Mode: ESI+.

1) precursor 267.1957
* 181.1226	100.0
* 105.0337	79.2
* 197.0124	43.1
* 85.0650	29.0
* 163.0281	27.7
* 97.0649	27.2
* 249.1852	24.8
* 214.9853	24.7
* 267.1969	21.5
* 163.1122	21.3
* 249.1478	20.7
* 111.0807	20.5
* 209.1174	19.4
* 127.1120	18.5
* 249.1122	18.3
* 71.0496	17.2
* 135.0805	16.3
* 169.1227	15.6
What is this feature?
Mass differences fit H2O to 249.1852. Fragments with one fitting formula: 169.1227 C10H17O2+, 163.1122 C11H15O+, 135.0805 C9H11O+, 127.1120 C8H15O+, 111.0807 C7H11O+, 97.0649 C6H9O+, 85.0650 C5H9O+, 71.0496 C4H7O+. Formula: undetermined. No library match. Retention time: 205 s.

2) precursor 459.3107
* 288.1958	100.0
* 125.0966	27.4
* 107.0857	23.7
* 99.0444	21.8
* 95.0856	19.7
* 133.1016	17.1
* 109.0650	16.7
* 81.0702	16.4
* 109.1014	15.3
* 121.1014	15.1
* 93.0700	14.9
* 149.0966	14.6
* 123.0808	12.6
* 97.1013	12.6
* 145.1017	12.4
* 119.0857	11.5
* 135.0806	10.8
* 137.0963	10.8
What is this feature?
Tentative composition C28H43O5+. The call may need more than this one scan. (p = 0.59). Retention time: 289 s.
Annotated peaks: 81.0702: C6H9+ | 93.0700: C7H9+ | 95.0856: C7H11+ | 97.1013: C7H13+ | 99.0444: C5H7O2+ | 107.0857: C8H11+ | 109.0650: C7H9O+ | 109.1014: C8H13+ | 119.0857: C9H11+ | 123.0808: C8H11O+ | 135.0806: C9H11O+ | 137.0963: C9H13O+ | 145.1017: C11H13+ | 149.0966: C10H13O+

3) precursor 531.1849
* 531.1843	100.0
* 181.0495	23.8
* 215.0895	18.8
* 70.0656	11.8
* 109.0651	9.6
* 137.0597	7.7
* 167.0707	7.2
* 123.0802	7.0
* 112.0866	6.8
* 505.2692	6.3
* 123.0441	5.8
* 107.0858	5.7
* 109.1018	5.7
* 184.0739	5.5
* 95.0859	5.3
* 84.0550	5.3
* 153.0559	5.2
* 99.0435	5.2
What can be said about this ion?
Fragments with one fitting formula: 123.0441 C7H7O2+, 112.0866 C5H10N3+, 109.1018 C8H13+, 109.0651 C7H9O+, 107.0858 C8H11+, 95.0859 C7H11+, 70.0656 C4H8N+. Possible markers: 70.0656 (proline immonium). Formula: undetermined. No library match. Retention time: 205 s.

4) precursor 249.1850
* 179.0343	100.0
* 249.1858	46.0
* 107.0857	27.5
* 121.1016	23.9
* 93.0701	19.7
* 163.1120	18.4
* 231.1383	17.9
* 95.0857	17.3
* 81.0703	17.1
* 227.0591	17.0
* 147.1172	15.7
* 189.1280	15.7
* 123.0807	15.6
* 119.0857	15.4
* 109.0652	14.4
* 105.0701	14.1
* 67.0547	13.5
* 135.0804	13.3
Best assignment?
Composition C16H25O2+; not identified further. (p = 1.00). Retention time: 276 s.
Annotated peaks: 67.0547: C5H7+ | 81.0703: C6H9+ | 93.0701: C7H9+ | 95.0857: C7H11+ | 105.0701: C8H9+ | 107.0857: C8H11+ | 109.0652: C7H9O+ | 119.0857: C9H11+ | 123.0807: C8H11O+ | 135.0804: C9H11O+ | 147.1172: C11H15+ | 163.1120: C11H15O+ | 189.1280: C13H17O+ | 249.1858: precursor

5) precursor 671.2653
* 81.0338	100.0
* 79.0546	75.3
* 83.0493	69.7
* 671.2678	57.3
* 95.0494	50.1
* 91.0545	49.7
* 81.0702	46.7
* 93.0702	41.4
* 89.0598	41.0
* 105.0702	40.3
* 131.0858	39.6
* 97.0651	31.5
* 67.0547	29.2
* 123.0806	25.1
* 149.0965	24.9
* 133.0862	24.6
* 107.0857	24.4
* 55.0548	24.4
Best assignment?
Fragments with one fitting formula: 149.0965 C10H13O+, 131.0858 C10H11+, 123.0806 C8H11O+, 107.0857 C8H11+, 105.0702 C8H9+, 97.0651 C6H9O+, 95.0494 C6H7O+, 93.0702 C7H9+, 91.0545 C7H7+, 89.0598 C4H9O2+, 83.0493 C5H7O+, 81.0702 C6H9+, 81.0338 C5H5O+, 79.0546 C6H7+, 67.0547 C5H7+, 55.0548 C4H7+. Possible markers: 91.0545 (benzyl or tropylium), 89.0598 (polyethylene glycol unit). Ranked ion formulas (unconfirmed): C30H43N2O15+ (100% of fragment height). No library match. Retention time: 261 s.

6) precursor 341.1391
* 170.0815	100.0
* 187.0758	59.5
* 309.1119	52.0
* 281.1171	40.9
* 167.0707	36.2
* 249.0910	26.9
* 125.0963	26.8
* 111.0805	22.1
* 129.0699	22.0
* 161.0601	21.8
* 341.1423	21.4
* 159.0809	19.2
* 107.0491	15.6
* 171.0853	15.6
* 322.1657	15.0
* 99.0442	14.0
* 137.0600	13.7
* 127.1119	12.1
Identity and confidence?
Composition C20H21O5+; not identified further. A better scan would help confirm this. (p = 0.94). Retention time: 212 s.
Possible structures for C20H22O6 [M+H-H2O]+ (probability): 0.14 COc1cc(C2COc3c(OC)cc(C=CCO)cc32)cc(OC)c1O | 0.86 not listed
Annotated peaks: 99.0442: C5H7O2+ | 107.0491: C7H7O+ | 111.0805: C7H11O+ | 127.1119: C8H15O+ | 129.0699: C10H9+ | 137.0600: C8H9O2+ | 159.0809: C11H11O+ | 161.0601: C10H9O2+ | 167.0707: C9H11O3+ | 187.0758: C12H11O2+ | 249.0910: C17H13O2+ | 281.1171: C18H17O3+ | 309.1119: C19H17O4+ | 341.1423: precursor

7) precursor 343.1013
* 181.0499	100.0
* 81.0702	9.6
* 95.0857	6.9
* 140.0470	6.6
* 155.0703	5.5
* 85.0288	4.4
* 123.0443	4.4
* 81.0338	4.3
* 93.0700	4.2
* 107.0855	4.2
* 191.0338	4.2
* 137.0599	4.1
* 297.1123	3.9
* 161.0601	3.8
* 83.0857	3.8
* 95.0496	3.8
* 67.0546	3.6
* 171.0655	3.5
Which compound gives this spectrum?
Tentative composition C15H19O9+. (p = 0.61). Retention time: 236 s.
Annotated peaks: 81.0338: C5H5O+ | 81.0702: C6H9+ | 85.0288: C4H5O2+ | 93.0700: C7H9+ | 95.0857: C7H11+ | 107.0855: C8H11+ | 123.0443: C7H7O2+ | 137.0599: C8H9O2+ | 155.0703: C8H11O3+ | 181.0499: C9H9O4+ | 191.0338: C10H7O4+

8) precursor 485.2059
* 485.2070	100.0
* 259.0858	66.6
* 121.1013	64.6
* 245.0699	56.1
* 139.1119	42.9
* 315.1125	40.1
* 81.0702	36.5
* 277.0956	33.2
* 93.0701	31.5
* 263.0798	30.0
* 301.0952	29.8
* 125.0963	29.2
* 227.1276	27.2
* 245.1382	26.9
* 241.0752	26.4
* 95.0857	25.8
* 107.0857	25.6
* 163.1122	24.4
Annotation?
Fragments with one fitting formula: 163.1122 C11H15O+, 139.1119 C9H15O+, 107.0857 C8H11+, 95.0857 C7H11+, 93.0701 C7H9+, 81.0702 C6H9+. Ranked ion formulas (unconfirmed): C21H33N4O7S+ (100% of fragment height). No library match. Retention time: 292 s.

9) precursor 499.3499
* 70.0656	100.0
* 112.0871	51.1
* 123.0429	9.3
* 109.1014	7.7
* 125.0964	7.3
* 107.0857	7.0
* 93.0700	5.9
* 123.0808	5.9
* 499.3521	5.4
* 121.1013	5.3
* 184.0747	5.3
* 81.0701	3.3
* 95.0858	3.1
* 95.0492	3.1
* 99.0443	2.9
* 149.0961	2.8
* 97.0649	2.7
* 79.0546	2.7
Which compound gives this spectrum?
Fragments with one fitting formula: 123.0808 C8H11O+, 112.0871 C5H10N3+, 109.1014 C8H13+, 107.0857 C8H11+, 93.0700 C7H9+, 70.0656 C4H8N+. Possible markers: 70.0656 (proline immonium). Formula: undetermined. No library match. Retention time: 239 s.

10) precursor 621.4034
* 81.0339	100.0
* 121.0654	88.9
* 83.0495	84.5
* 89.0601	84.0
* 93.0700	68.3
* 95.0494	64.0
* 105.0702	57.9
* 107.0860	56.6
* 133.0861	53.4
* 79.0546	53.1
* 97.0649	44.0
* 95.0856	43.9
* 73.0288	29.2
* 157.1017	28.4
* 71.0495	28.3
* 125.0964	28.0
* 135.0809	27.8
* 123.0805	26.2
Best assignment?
Fragments with one fitting formula: 157.1017 C12H13+, 135.0809 C9H11O+, 123.0805 C8H11O+, 121.0654 C8H9O+, 107.0860 C8H11+, 105.0702 C8H9+, 97.0649 C6H9O+, 95.0856 C7H11+, 95.0494 C6H7O+, 93.0700 C7H9+, 89.0601 C4H9O2+, 83.0495 C5H7O+, 81.0339 C5H5O+, 79.0546 C6H7+, 73.0288 C3H5O2+, 71.0495 C4H7O+. Possible markers: 89.0601 (polyethylene glycol unit). Formula: undetermined. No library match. Retention time: 276 s.

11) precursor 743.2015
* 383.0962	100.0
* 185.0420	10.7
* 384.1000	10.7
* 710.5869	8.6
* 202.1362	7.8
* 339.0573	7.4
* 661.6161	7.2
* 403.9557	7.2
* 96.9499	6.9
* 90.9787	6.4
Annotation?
Tentative composition C30H40NaO20+. (p = 0.54). Retention time: 46 s.
Annotated peaks: 90.9787: C3NaO2+ | 185.0420: C6H10NaO5+ | 339.0573: C11H15O12+

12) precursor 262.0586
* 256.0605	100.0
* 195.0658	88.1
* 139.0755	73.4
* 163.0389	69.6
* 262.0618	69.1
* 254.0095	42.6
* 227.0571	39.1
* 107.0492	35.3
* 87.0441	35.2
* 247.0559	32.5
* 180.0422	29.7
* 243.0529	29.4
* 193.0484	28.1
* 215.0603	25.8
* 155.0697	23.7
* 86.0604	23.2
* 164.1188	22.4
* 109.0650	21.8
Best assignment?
Fragments with one fitting formula: 109.0650 C7H9O+, 107.0492 C7H7O+, 87.0441 C4H7O2+, 86.0604 C4H8NO+. Formula: undetermined. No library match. Retention time: 67 s.

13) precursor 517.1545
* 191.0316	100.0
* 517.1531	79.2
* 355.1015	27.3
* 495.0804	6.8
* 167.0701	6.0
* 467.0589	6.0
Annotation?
Mass differences fit C6H10O5 to 355.1015. Ranked ion formulas (unconfirmed): C26H31O7P2+ (78% of fragment height); C20H30NaO14+ (78% of fragment height). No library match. Retention time: 40 s.

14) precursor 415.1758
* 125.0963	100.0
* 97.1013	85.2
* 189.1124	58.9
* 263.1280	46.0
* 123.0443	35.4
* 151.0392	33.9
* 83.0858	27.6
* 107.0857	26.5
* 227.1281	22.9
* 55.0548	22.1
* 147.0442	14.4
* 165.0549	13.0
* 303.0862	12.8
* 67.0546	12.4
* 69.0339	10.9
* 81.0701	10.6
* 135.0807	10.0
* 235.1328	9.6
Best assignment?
Tentative composition C23H27O7+. A better scan would help confirm this. (p = 0.87). Retention time: 242 s.
Annotated peaks: 55.0548: C4H7+ | 67.0546: C5H7+ | 69.0339: C4H5O+ | 81.0701: C6H9+ | 83.0858: C6H11+ | 97.1013: C7H13+ | 107.0857: C8H11+ | 123.0443: C7H7O2+ | 135.0807: C9H11O+ | 147.0442: C9H7O2+ | 151.0392: C8H7O3+ | 165.0549: C9H9O3+ | 189.1124: C9H17O4+ | 227.1281: C12H19O4+ | 235.1328: C14H19O3+ | 263.1280: C15H19O4+ | 303.0862: C16H15O6+

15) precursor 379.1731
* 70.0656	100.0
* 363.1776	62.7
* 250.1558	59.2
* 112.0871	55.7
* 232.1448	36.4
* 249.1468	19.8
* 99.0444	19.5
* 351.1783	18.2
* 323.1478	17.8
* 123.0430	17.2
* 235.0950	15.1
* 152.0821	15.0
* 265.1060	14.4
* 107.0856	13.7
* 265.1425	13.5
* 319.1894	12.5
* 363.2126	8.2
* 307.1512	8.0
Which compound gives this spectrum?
Mass differences fit CO to 351.1783. Fragments with one fitting formula: 152.0821 C7H10N3O+, 112.0871 C5H10N3+, 107.0856 C8H11+, 99.0444 C5H7O2+, 70.0656 C4H8N+. Possible markers: 70.0656 (proline immonium). Ranked ion formulas (unconfirmed): C16H23N6O5+ (97% of fragment height). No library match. Retention time: 188 s.

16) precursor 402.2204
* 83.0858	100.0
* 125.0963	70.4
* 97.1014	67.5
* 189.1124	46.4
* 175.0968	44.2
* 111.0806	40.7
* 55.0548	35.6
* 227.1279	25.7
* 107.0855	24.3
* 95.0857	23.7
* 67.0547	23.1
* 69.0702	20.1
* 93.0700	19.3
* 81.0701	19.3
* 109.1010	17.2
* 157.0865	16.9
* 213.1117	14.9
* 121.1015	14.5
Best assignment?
Fragments with one fitting formula: 157.0865 C8H13O3+, 111.0806 C7H11O+, 109.1010 C8H13+, 107.0855 C8H11+, 97.1014 C7H13+, 95.0857 C7H11+, 93.0700 C7H9+, 83.0858 C6H11+, 81.0701 C6H9+, 69.0702 C5H9+, 67.0547 C5H7+, 55.0548 C4H7+. Formula: undetermined. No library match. Retention time: 313 s.

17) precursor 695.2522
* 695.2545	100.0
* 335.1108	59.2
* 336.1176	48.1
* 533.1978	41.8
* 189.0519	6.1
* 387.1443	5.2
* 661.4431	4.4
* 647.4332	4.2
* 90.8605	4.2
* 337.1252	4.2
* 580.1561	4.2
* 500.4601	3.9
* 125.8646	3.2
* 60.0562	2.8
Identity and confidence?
Tentative composition C31H44NaO16+. (p = 0.65). Retention time: 166 s.
Annotated peaks: 189.0519: C9H10NaO3+ | 335.1108: C15H20NaO7+ | 336.1176: C15H21NaO7+• | 337.1252: C15H22NaO7+ | 387.1443: C21H23O7+ | 533.1978: C25H34NaO11+ | 695.2545: precursor

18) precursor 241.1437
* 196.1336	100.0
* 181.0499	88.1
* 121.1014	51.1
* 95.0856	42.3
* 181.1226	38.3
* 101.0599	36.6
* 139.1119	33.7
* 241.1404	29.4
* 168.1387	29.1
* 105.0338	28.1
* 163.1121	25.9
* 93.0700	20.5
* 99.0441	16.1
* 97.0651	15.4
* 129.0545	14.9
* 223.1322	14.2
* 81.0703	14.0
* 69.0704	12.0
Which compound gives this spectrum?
Tentative composition C13H21O4+. (p = 0.87). Retention time: 205 s.
Possible structures for C13H20O4 [M+H]+ (probability): 0.04 bis(prop-2-enyl) heptanedioate, C=CCOC(=O)CCCCCC(=O)OCC=C | 0.03 C#CCOC(=O)CCCCCCCCC(=O)O (in silico) | 0.03 9-acetyloxynona-2,7-dienyl acetate, CC(=O)OCC=CCCCC=CCOC(C)=O | 0.90 not listed
Annotated peaks: 69.0704: C5H9+ | 81.0703: C6H9+ | 93.0700: C7H9+ | 95.0856: C7H11+ | 97.0651: C6H9O+ | 99.0441: C5H7O2+ | 101.0599: C5H9O2+ | 105.0338: C7H5O+ | 129.0545: C6H9O3+ | 139.1119: C9H15O+ | 163.1121: C11H15O+ | 181.1226: C11H17O2+ | 223.1322: C13H19O3+

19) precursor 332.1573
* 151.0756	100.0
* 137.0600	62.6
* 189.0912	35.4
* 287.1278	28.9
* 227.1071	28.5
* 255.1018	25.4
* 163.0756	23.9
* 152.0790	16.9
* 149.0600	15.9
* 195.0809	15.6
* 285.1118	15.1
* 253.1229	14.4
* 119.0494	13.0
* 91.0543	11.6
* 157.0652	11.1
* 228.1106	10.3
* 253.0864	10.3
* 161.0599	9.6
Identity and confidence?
Likely formula C19H22O5 ([M+H]+, ion C19H23O5+). The selected precursor is its M+1 isotope peak. (p = 0.78). Retention time: 178 s.

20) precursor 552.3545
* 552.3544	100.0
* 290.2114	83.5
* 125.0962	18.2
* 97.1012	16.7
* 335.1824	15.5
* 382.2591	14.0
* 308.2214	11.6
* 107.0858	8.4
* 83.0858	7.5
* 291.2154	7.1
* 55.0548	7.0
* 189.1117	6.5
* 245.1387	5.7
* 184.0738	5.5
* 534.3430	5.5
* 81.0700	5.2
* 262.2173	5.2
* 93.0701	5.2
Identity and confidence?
Fragments with one fitting formula: 107.0858 C8H11+, 97.1012 C7H13+, 93.0701 C7H9+, 83.0858 C6H11+, 81.0700 C6H9+, 55.0548 C4H7+. Formula: undetermined. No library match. Retention time: 287 s.

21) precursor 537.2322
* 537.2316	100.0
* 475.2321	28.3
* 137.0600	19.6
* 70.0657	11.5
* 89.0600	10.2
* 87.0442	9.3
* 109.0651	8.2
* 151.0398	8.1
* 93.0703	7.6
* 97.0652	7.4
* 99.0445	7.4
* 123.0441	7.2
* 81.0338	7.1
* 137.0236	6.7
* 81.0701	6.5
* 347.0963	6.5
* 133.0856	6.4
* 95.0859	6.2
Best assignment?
Fragments with one fitting formula: 123.0441 C7H7O2+, 109.0651 C7H9O+, 99.0445 C5H7O2+, 97.0652 C6H9O+, 95.0859 C7H11+, 93.0703 C7H9+, 89.0600 C4H9O2+, 87.0442 C4H7O2+, 81.0701 C6H9+, 81.0338 C5H5O+, 70.0657 C4H8N+. Possible markers: 89.0600 (polyethylene glycol unit), 70.0657 (proline immonium). Formula: undetermined. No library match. Retention time: 209 s.

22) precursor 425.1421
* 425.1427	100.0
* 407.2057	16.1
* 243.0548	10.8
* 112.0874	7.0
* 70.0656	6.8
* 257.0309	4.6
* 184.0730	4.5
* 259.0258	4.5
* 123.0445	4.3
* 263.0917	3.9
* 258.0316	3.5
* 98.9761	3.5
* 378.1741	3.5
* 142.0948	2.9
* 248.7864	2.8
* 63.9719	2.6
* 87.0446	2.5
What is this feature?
Fragments with one fitting formula: 123.0445 C7H7O2+, 87.0446 C4H7O2+, 70.0656 C4H8N+. Possible markers: 70.0656 (proline immonium). Formula: undetermined. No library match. Retention time: 142 s.

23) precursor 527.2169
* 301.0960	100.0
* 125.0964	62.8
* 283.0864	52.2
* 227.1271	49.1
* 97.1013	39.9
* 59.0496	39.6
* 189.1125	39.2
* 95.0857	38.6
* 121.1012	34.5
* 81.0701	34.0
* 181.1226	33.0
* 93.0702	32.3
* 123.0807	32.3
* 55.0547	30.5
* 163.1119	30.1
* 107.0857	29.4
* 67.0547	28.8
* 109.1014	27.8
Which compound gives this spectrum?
Fragments with one fitting formula: 163.1119 C11H15O+, 123.0807 C8H11O+, 109.1014 C8H13+, 107.0857 C8H11+, 97.1013 C7H13+, 95.0857 C7H11+, 93.0702 C7H9+, 81.0701 C6H9+, 67.0547 C5H7+, 59.0496 C3H7O+, 55.0547 C4H7+. Ranked ion formulas (unconfirmed): C31H31N2O6+ (100% of fragment height). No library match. Retention time: 284 s.

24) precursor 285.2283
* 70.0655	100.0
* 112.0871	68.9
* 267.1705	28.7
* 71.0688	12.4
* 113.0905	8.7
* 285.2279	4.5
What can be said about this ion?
Fragments with one fitting formula: 112.0871 C5H10N3+, 70.0655 C4H8N+. Possible markers: 70.0655 (proline immonium). Ranked ion formulas (unconfirmed): C14H29N4O2+ (60% of fragment height). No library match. Retention time: 175 s.

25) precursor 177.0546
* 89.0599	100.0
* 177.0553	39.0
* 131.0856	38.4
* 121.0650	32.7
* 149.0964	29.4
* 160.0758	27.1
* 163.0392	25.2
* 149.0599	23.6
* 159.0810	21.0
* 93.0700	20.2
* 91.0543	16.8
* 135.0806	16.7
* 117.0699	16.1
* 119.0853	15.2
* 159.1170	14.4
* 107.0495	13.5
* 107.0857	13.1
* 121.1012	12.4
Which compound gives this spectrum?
Composition C10H9O3+; not identified further. Retention time: 133 s.

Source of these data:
Acquired on: Q Exactive
Sample metadata: run type: blank; method: C18 RP-UHPLC Q Exactive positive
Title: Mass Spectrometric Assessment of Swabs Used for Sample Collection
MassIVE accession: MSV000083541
